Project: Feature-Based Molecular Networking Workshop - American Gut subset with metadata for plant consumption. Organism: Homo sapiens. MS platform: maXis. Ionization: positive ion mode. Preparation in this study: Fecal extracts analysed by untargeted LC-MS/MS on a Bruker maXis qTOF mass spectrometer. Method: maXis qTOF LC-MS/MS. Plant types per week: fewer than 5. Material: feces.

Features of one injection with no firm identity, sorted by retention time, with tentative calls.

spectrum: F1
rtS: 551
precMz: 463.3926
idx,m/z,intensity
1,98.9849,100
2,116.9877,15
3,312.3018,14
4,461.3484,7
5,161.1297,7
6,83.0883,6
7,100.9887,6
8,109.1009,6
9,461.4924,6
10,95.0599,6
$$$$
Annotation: Ranked ion formulas (unconfirmed): C26H56O4P+ 0.13. Low-mass fragments fit 109.1009 C8H13+.

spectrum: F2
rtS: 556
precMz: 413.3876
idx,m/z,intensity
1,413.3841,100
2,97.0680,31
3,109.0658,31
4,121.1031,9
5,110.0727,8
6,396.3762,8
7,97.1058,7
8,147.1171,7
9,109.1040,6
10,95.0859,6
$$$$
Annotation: Low-mass fragments fit 147.1171 C11H15+, 109.0658 C7H9O+, 95.0859 C7H11+.

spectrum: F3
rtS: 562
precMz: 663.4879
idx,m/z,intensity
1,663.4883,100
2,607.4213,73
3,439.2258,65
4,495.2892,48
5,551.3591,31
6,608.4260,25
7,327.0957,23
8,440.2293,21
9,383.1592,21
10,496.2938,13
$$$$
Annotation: No annotation.

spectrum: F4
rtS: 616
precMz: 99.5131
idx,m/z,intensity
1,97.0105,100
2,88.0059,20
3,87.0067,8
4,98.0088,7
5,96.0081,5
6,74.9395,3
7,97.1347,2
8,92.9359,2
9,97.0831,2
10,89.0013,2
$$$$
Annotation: Not annotated.

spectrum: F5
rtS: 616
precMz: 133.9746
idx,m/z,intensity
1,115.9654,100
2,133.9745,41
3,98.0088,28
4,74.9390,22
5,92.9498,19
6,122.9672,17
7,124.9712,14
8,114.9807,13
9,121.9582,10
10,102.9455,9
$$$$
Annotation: Likely inorganic or metal-containing ion. This scan alone may not settle the call. (p = 0.78)

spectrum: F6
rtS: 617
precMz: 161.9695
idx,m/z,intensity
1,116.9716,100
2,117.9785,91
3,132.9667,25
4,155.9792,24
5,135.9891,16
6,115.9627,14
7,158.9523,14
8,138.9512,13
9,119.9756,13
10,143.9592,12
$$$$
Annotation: Likely inorganic or metal-containing ion. This scan alone may not settle the call. (p = 0.78)

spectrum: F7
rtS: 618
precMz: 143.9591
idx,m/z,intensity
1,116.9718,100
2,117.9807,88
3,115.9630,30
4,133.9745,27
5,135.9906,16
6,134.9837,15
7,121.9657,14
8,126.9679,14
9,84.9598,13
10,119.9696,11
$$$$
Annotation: Likely inorganic or metal-containing ion. (p = 0.80)

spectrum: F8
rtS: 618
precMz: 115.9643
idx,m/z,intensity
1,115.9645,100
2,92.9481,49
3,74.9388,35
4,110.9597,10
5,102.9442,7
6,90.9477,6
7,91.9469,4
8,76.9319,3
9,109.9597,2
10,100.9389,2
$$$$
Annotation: Likely inorganic or metal-containing ion. (p = 0.80)

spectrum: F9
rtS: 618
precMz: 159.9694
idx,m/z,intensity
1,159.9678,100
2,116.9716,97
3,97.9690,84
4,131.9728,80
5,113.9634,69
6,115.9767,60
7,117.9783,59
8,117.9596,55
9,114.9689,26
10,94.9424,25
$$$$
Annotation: Precursor loses C2H2O to 117.9596, CH2O2 to 113.9634.

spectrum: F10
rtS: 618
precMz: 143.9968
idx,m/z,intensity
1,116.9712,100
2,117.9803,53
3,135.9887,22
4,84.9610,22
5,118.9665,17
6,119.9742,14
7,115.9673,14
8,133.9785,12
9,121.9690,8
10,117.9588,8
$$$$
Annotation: Likely inorganic or metal-containing ion. (p = 0.80)

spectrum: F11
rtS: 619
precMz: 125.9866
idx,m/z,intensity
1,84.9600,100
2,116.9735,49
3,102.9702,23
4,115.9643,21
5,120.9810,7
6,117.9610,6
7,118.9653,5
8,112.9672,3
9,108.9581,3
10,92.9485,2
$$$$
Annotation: Likely inorganic or metal-containing ion. (p = 0.80)

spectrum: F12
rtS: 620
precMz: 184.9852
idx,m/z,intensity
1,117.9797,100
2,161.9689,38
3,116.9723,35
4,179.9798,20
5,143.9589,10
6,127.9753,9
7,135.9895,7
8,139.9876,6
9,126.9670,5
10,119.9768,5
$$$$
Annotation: Likely inorganic or metal-containing ion. (p = 0.80)

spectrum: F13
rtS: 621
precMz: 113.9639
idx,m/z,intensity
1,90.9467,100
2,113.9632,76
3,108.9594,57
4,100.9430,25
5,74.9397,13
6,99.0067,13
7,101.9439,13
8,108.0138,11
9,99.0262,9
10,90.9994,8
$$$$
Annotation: Likely inorganic or metal-containing ion. (p = 0.80)

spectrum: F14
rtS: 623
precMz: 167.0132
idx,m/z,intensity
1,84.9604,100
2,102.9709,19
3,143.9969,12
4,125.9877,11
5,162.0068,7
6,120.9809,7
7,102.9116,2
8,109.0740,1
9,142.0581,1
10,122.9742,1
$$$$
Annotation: Likely inorganic or metal-containing ion. (p = 0.80)

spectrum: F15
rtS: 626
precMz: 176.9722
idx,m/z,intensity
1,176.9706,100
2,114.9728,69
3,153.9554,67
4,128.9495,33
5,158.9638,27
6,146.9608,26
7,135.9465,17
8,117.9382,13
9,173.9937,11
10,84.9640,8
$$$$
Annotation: Likely inorganic or metal-containing ion. (p = 0.80)

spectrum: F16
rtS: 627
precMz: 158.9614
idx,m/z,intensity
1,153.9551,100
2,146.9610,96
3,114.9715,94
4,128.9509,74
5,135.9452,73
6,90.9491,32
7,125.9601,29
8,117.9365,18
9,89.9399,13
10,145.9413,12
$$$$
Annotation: Likely inorganic or metal-containing ion. (p = 0.80)

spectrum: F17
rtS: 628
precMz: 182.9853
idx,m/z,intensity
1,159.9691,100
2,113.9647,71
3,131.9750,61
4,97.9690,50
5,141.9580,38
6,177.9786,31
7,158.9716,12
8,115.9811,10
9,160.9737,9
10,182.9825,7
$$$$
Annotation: Likely inorganic or metal-containing ion. (p = 0.80)

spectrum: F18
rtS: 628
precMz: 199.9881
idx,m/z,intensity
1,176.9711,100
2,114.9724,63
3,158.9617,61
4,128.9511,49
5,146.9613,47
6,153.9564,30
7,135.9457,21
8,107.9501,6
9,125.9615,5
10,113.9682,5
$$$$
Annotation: Likely inorganic or metal-containing ion. (p = 0.80)

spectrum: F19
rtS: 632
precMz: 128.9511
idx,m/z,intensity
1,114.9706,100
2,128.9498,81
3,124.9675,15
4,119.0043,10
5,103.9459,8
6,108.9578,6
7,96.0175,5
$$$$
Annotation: Likely iron adduct ion: FeC2H3NO2+. This scan alone may not settle the call. (p = 0.93)

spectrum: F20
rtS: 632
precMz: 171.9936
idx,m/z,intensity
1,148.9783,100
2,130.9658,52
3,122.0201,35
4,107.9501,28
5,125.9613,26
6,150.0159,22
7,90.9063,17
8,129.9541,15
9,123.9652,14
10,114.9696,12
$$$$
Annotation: Likely inorganic or metal-containing ion. This scan alone may not settle the call. (p = 0.78)

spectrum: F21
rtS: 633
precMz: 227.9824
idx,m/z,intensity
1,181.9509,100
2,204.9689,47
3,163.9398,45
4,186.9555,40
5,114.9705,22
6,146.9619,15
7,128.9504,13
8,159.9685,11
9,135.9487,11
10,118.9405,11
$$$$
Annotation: Likely inorganic or metal-containing ion. (p = 0.80)

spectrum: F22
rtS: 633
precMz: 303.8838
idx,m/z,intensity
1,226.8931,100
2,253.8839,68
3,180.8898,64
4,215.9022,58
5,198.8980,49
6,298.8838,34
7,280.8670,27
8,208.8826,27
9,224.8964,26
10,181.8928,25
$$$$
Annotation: Likely inorganic or metal-containing ion. This scan alone may not settle the call. (p = 0.69)

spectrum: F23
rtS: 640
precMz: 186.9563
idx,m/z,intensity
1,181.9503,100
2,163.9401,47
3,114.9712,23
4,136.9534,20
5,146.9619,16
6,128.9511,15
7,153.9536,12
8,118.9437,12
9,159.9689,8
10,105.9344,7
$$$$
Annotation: Likely inorganic or metal-containing ion. (p = 0.80)

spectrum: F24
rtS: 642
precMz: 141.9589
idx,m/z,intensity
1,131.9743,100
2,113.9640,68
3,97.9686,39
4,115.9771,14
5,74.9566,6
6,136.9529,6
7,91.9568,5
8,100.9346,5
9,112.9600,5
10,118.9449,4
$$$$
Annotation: Likely inorganic or metal-containing ion. (p = 0.80)

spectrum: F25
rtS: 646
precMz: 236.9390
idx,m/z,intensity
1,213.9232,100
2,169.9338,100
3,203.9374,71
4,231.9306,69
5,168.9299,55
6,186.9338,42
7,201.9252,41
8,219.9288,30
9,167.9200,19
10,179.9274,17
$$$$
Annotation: Likely inorganic or metal-containing ion. (p = 0.80)

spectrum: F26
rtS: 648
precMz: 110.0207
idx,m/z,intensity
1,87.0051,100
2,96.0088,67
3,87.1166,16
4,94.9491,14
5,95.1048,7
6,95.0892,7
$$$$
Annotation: Unassigned.

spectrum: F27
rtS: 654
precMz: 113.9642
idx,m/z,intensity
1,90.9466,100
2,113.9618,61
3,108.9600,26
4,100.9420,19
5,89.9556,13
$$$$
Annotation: Likely inorganic or metal-containing ion. (p = 0.80)

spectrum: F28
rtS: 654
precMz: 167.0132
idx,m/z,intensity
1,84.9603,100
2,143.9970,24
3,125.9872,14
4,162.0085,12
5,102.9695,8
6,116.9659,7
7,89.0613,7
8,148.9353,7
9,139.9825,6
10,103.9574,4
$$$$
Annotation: Likely inorganic or metal-containing ion. (p = 0.80)

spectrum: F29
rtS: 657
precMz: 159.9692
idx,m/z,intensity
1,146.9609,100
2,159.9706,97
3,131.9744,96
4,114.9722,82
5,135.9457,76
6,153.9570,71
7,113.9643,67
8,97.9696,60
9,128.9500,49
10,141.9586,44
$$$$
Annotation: Likely inorganic or metal-containing ion. (p = 0.80)

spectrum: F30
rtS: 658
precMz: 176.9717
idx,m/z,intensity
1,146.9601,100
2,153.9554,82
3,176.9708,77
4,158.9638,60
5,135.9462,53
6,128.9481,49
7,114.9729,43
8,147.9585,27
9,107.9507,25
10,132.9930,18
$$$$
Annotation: Likely inorganic or metal-containing ion. (p = 0.80)

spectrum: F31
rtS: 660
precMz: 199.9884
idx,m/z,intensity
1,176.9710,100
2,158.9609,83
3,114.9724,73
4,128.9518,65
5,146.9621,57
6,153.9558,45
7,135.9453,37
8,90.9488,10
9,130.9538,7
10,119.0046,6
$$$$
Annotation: Likely inorganic or metal-containing ion. (p = 0.80)

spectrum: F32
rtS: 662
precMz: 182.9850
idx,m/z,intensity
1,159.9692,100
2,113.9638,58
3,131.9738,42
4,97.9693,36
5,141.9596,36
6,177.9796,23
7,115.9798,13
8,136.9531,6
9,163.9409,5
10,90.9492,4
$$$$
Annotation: Likely inorganic or metal-containing ion. (p = 0.80)

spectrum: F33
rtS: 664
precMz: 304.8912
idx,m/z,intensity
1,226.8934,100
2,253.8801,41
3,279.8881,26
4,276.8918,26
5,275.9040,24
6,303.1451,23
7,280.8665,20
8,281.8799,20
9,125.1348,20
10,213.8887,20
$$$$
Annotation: Ion formula probably C6H3BrNaO8+. Some main peaks are unassigned, so the spectrum may be mixed.

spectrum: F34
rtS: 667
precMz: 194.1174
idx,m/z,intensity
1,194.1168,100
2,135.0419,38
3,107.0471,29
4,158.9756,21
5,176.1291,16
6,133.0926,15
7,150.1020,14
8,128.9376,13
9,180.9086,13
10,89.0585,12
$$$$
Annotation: Ion formula probably C11H16NO2+. Some main peaks are unassigned, so the spectrum may be mixed.
